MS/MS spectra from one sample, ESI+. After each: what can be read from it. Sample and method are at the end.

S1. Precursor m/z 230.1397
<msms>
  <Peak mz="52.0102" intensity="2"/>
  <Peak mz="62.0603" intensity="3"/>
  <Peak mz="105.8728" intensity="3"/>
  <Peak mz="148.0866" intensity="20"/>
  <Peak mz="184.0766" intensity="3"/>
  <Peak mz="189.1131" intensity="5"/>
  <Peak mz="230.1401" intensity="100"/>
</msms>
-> Likely formula C12H15N5 ([M+H]+, ion C12H16N5+). This scan alone may not settle the call. Retention time: 312 s.
Fragment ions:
148.0866 C8H10N3+ (loss of C4H6N2)
189.1131 C10H13N4+ (loss of C2H3N)
230.1401 C12H16N5+ (precursor)
Ranked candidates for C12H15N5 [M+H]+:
Cc1cc(Nc2cc(C)nc(C)n2)nc(C)n1 (29%)
none of these (71%)

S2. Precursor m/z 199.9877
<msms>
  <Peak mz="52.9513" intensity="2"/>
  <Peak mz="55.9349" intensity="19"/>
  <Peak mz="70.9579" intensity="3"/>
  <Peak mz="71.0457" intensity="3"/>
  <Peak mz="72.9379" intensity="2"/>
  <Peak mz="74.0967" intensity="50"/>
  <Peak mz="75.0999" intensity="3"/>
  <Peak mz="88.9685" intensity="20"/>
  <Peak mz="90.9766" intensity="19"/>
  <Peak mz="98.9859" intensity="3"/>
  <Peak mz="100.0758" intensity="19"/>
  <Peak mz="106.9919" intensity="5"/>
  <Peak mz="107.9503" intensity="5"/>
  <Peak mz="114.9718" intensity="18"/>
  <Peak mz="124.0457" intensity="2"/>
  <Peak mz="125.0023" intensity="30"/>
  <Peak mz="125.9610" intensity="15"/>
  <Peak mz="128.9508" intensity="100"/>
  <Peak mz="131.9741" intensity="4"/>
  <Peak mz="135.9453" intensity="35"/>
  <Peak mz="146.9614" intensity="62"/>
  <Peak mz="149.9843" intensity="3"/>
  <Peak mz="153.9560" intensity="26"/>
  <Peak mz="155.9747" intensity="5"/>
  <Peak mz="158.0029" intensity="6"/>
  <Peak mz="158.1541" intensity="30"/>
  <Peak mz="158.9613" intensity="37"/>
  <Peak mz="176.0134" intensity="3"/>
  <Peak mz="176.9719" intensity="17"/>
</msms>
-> Likely iron adduct ion: FeC5H8N2O3+. Retention time: 314 s.

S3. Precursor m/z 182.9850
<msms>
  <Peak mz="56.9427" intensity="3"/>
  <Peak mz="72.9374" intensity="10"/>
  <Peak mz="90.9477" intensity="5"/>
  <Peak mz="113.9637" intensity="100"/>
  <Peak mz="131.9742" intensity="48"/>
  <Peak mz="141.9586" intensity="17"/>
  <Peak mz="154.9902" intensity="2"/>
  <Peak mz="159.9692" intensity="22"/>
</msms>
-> Reads as inorganic or metal-containing ion. Retention time: 315 s.

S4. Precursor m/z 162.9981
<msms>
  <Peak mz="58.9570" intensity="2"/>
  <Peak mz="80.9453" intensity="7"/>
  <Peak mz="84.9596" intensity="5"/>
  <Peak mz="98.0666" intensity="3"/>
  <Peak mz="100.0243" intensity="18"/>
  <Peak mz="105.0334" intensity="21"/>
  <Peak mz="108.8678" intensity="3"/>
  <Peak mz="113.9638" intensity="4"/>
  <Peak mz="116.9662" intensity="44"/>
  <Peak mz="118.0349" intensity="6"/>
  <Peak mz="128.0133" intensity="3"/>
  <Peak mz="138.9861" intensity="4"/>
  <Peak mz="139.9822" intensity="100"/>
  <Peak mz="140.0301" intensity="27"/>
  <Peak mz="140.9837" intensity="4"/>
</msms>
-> Reads as inorganic or metal-containing ion. This scan alone may not settle the call. Retention time: 317 s.

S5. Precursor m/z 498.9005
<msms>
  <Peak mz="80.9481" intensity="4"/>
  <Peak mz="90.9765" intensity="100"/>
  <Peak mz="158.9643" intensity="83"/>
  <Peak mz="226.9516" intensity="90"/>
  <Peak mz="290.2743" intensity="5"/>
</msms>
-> Likely salt cluster ion: C7H3O10F6Na6+. Retention time: 317 s.

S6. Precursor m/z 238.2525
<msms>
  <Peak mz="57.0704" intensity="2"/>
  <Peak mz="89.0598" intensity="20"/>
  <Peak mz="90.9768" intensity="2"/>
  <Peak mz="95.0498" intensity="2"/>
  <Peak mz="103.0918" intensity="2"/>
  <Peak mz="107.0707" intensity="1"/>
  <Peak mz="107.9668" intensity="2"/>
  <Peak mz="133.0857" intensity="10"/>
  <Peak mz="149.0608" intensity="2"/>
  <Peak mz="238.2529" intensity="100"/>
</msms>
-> Best ion formula, uncertain: C16H32N+. This scan alone may not settle the call. Retention time: 317 s.

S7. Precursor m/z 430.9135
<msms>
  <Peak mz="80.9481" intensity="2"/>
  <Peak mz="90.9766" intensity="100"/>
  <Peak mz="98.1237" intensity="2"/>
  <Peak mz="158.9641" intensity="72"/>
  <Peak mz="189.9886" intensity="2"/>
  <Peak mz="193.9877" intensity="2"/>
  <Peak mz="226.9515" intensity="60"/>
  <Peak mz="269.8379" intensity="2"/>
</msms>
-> Likely salt cluster ion: C6H6O12Na7+. Retention time: 319 s.

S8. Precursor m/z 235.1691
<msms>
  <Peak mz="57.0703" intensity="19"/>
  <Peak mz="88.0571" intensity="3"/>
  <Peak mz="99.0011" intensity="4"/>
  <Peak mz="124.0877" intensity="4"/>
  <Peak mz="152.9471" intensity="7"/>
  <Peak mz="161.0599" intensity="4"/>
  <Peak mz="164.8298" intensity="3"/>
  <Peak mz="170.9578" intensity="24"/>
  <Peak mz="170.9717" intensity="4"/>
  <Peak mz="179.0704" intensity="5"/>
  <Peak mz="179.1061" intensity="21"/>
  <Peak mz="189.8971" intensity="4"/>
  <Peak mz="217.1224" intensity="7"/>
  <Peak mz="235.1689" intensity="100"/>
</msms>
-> Composition C15H23O2+; not identified further. This scan alone may not settle the call. Retention time: 321 s.

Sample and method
MS platform: Q Exactive
Run type: blank
Method: C18 RP UHPLC positive, Q Exactive
Project: Neurogerm Core buffer-stored samples.
Tags: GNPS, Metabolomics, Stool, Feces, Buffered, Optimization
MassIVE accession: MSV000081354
